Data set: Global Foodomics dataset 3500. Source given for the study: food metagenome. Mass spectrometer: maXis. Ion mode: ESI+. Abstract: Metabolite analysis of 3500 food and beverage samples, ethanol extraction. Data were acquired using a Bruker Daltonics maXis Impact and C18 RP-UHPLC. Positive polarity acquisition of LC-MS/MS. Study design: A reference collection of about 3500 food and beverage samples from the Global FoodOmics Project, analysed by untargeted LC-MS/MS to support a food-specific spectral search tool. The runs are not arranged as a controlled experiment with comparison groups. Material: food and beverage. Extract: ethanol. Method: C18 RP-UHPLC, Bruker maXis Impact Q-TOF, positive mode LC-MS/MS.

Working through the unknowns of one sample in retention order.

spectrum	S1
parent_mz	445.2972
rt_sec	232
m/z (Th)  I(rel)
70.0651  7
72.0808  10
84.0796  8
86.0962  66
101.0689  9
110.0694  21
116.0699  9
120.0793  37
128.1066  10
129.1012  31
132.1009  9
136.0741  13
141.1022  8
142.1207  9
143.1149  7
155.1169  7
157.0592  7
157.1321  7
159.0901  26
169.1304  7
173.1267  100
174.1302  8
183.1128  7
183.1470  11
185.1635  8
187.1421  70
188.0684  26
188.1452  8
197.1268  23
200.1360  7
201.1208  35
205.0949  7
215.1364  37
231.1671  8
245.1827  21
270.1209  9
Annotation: Small ions: 141.1022 C7H13N2O+, 116.0699 C5H10NO2+, 86.0962 C5H12N+, 84.0796 C5H10N+, 72.0808 C4H10N+, 70.0651 C4H8N+. Possible markers: 86.0962 (leucine or isoleucine immonium). No formula scored well. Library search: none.

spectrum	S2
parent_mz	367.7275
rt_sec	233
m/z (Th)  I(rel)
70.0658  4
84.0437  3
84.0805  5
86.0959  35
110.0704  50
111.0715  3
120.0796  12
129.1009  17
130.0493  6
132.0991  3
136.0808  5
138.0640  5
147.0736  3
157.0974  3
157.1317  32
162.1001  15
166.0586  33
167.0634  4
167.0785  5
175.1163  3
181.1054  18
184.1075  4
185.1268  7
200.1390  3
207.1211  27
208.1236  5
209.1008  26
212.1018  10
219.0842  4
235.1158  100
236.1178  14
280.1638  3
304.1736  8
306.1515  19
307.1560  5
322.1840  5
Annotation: Small ions: 130.0493 C5H8NO3+, 110.0704 C5H8N3+, 86.0959 C5H12N+. Possible markers: 110.0704 (histidine immonium), 86.0959 (leucine or isoleucine immonium). No formula scored well. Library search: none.

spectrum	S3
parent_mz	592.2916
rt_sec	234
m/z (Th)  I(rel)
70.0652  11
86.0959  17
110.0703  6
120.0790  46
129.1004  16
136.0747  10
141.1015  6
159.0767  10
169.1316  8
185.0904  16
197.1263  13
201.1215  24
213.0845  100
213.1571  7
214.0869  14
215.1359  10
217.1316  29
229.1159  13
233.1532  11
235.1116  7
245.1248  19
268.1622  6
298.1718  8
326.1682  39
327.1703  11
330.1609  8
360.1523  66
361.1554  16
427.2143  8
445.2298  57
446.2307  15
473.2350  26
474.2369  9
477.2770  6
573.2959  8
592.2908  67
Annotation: Small ions: 110.0703 C5H8N3+, 86.0959 C5H12N+, 70.0652 C4H8N+. Possible markers: 86.0959 (leucine or isoleucine immonium). No formula scored well. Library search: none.

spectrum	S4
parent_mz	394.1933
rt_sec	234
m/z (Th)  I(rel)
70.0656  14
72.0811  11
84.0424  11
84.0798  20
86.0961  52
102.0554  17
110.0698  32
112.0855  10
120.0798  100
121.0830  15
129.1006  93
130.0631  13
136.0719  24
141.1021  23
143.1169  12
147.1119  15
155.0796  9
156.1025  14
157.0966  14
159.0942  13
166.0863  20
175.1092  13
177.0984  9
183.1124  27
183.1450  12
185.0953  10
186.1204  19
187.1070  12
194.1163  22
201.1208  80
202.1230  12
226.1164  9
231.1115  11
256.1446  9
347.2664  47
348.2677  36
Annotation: [M+H]+ of C19H27N3O6; probably Glu-Val-Phe, CC(C)C(NC(=O)C(N)CCC(=O)O)C(=O)NC(Cc1ccccc1)C(=O)O or a near isomer.
Fragment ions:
m/z 70.0656 C4H8N+
m/z 72.0811 C4H10N+
m/z 84.0798 C5H10N+
m/z 86.0961 C5H12N+
m/z 102.0554 C4H8NO2+
m/z 112.0855 C5H10N3+
m/z 136.0719 C3H10N3O3+
m/z 141.1021 C7H13N2O+
m/z 143.1169 C7H15N2O+
m/z 147.1119 C6H15N2O2+
m/z 157.0966 C7H13N2O2+
m/z 166.0863 C9H12NO2+
m/z 175.1092 C10H13N3+•
m/z 183.1124 C9H15N2O2+
m/z 185.0953 C13H13O+
m/z 187.1070 C8H15N2O3+
m/z 194.1163 C11H16NO2+
m/z 231.1115 C13H15N2O2+
m/z 256.1446 C15H18N3O+

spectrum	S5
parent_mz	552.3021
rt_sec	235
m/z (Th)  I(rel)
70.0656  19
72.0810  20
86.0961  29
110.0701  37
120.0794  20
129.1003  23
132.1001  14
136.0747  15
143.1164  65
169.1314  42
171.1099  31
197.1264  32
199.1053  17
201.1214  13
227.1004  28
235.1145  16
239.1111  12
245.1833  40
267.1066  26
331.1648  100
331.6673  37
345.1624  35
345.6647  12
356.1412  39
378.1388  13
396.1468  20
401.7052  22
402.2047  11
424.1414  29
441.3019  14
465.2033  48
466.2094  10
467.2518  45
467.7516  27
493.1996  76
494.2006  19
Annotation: Small ions: 86.0961 C5H12N+, 72.0810 C4H10N+, 70.0656 C4H8N+. Possible markers: 86.0961 (leucine or isoleucine immonium), 70.0656 (proline immonium). No formula scored well. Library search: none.

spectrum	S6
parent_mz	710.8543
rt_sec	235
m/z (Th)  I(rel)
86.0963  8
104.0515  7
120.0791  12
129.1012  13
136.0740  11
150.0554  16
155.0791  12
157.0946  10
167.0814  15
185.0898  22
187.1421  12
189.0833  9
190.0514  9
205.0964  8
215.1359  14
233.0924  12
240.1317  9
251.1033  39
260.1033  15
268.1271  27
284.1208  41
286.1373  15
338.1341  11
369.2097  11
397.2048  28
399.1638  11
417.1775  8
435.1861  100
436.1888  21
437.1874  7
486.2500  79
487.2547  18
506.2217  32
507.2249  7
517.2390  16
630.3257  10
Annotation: Small ions: 86.0963 C5H12N+. No formula scored well. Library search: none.

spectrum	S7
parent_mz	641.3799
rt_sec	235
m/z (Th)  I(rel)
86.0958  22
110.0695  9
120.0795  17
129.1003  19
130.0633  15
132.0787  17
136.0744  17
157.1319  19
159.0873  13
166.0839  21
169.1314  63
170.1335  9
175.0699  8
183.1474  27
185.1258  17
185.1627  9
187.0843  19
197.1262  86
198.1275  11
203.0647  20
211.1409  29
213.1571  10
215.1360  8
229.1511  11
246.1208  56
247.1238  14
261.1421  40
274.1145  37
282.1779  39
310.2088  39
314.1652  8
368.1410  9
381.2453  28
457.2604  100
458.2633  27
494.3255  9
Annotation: Small ions: 86.0958 C5H12N+. Possible markers: 86.0958 (leucine or isoleucine immonium). No formula scored well. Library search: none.

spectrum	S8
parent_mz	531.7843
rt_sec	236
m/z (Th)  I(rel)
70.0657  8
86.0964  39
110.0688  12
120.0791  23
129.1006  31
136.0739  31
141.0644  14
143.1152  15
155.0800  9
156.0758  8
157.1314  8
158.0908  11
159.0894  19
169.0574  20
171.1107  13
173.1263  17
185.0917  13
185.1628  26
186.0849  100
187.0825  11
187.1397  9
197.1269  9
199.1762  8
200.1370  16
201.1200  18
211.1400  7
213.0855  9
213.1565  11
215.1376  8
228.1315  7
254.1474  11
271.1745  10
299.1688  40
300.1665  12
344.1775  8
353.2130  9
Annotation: Small ions: 156.0758 C6H10N3O2+, 86.0964 C5H12N+, 70.0657 C4H8N+. Possible markers: 86.0964 (leucine or isoleucine immonium). No formula scored well. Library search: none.
